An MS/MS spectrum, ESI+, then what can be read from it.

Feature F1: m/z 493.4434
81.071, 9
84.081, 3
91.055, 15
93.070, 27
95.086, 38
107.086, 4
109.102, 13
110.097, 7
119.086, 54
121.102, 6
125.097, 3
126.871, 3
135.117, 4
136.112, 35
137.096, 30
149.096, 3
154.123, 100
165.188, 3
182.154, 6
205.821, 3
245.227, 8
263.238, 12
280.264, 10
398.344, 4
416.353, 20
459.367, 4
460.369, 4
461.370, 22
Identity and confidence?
By mass alone: 136.112 C9H14N+, 121.102 C9H13+, 119.086 C9H11+, 110.097 C7H12N+, 109.102 C8H13+, 95.086 C7H11+, 93.070 C7H9+, 91.055 C7H7+, 81.071 C6H9+. Retention 9.3 min.

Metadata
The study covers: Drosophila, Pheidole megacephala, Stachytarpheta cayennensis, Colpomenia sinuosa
Mass spectrometer: Q Exactive
Preparation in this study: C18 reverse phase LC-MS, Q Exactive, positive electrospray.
Extract: methanol (100%)
Method: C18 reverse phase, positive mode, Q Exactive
Material: seawater dissolved organic matter
Latitude and longitude as deposited: 21.64 N, 158.07 W
Title: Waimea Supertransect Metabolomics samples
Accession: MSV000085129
